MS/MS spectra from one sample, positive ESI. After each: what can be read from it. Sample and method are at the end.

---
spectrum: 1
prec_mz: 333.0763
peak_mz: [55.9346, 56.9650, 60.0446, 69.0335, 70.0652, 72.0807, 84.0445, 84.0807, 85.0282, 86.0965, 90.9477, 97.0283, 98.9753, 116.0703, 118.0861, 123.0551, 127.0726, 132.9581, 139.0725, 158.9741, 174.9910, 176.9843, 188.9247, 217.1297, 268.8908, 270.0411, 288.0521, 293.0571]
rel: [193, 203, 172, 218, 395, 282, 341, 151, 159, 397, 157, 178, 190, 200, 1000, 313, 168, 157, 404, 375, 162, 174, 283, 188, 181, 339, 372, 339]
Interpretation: Fragments with one fitting formula: 118.0861 C5H12NO2+, 86.0965 C5H12N+, 84.0445 C4H6NO+, 72.0807 C4H10N+, 70.0652 C4H8N+. Possible markers: 86.0965 (leucine or isoleucine immonium), 84.0445 (glutamate or glutamine fragment), 70.0652 (proline immonium). No formula scored well. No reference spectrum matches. Retention time: 21 s.

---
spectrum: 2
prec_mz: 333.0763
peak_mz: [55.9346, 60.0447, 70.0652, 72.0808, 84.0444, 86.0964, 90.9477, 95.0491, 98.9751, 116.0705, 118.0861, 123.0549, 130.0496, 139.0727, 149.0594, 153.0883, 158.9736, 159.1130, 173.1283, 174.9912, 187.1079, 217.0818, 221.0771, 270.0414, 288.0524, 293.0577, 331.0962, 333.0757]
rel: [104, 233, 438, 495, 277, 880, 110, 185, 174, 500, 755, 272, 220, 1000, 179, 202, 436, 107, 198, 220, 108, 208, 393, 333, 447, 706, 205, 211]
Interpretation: Fragments with one fitting formula: 118.0861 C5H12NO2+, 116.0705 C5H10NO2+, 86.0964 C5H12N+, 72.0808 C4H10N+, 70.0652 C4H8N+. Possible markers: 86.0964 (leucine or isoleucine immonium), 70.0652 (proline immonium). No formula scored well. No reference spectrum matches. Retention time: 22 s.

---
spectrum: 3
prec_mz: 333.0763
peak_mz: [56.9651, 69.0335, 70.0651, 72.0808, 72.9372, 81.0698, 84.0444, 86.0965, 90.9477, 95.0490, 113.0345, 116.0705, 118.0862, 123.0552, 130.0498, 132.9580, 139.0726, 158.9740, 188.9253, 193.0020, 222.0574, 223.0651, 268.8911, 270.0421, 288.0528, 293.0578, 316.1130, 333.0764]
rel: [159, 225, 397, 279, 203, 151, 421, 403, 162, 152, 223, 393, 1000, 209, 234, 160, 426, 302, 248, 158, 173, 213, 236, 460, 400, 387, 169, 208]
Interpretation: Fragments with one fitting formula: 118.0862 C5H12NO2+, 116.0705 C5H10NO2+, 86.0965 C5H12N+, 84.0444 C4H6NO+, 70.0651 C4H8N+. Possible markers: 86.0965 (leucine or isoleucine immonium), 84.0444 (glutamate or glutamine fragment), 70.0651 (proline immonium). No formula scored well. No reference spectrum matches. Retention time: 21 s.

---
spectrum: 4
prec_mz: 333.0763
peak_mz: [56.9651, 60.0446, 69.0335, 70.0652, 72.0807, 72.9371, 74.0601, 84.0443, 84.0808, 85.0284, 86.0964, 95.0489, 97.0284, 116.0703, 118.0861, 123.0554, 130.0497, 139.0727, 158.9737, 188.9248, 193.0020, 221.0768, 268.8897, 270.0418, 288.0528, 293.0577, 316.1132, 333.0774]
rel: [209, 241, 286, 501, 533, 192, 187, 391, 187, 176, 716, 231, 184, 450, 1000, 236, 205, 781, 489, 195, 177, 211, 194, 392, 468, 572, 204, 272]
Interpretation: Fragments with one fitting formula: 118.0861 C5H12NO2+, 116.0703 C5H10NO2+, 86.0964 C5H12N+, 72.0807 C4H10N+, 70.0652 C4H8N+. Possible markers: 86.0964 (leucine or isoleucine immonium), 70.0652 (proline immonium). Formula candidates: C13H13N6O3S+ (84% of fragment height). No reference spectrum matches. Retention time: 21 s.

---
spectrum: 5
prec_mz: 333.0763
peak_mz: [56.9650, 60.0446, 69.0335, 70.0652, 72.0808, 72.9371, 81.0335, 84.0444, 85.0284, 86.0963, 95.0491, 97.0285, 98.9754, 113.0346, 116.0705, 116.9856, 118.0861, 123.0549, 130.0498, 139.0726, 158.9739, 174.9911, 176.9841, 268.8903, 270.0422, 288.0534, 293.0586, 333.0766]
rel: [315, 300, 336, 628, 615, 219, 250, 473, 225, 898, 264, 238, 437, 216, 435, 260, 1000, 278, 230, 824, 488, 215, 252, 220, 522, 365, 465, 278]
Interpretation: Fragments with one fitting formula: 118.0861 C5H12NO2+, 86.0963 C5H12N+, 84.0444 C4H6NO+, 72.0808 C4H10N+, 70.0652 C4H8N+. Possible markers: 86.0963 (leucine or isoleucine immonium), 84.0444 (glutamate or glutamine fragment), 70.0652 (proline immonium). No formula scored well. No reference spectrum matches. Retention time: 21 s.

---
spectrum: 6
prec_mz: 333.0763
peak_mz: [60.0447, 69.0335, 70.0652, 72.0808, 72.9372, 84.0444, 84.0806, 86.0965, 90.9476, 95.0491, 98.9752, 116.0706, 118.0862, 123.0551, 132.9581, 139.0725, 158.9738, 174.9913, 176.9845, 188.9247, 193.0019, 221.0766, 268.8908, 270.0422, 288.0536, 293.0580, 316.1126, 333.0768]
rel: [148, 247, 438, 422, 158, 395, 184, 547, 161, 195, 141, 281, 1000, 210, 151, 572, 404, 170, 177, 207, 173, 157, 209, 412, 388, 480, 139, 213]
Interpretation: Losses from the precursor: CH3NO to 288.0536. Fragments with one fitting formula: 118.0862 C5H12NO2+, 86.0965 C5H12N+, 84.0444 C4H6NO+, 72.0808 C4H10N+, 70.0652 C4H8N+. Possible markers: 86.0965 (leucine or isoleucine immonium), 84.0444 (glutamate or glutamine fragment), 70.0652 (proline immonium). No formula scored well. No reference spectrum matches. Retention time: 21 s.

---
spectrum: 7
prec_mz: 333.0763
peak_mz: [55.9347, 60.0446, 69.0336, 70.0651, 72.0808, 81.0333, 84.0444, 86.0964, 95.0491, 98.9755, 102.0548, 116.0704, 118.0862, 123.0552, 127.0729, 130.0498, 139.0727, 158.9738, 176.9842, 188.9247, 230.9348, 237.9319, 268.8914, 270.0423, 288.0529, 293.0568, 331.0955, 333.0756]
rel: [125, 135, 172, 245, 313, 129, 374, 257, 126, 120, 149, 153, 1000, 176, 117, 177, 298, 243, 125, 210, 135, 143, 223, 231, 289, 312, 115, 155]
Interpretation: Fragments with one fitting formula: 118.0862 C5H12NO2+, 86.0964 C5H12N+, 84.0444 C4H6NO+, 72.0808 C4H10N+, 70.0651 C4H8N+. Possible markers: 86.0964 (leucine or isoleucine immonium), 84.0444 (glutamate or glutamine fragment), 70.0651 (proline immonium). No formula scored well. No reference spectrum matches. Retention time: 21 s.

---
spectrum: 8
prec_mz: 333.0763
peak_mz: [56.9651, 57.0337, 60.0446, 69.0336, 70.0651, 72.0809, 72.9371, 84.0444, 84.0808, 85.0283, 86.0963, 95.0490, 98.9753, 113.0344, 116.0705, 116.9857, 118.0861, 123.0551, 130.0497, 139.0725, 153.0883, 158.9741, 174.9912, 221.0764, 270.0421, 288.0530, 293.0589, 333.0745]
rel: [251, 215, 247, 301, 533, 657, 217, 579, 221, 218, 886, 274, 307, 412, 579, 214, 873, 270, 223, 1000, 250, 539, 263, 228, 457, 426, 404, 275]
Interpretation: Fragments with one fitting formula: 118.0861 C5H12NO2+, 116.0705 C5H10NO2+, 86.0963 C5H12N+, 84.0444 C4H6NO+, 72.0809 C4H10N+. Possible markers: 86.0963 (leucine or isoleucine immonium), 84.0444 (glutamate or glutamine fragment). Formula candidates: C13H13N6O3S+ (87% of fragment height). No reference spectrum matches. Retention time: 22 s.

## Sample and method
Acquired on: Q Exactive
Method: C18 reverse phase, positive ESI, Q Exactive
Run type: pooled QC
Data set: Chemical and Genetic Fungal Diversity
Tags: LCMS, ALTERNARIA
Accession: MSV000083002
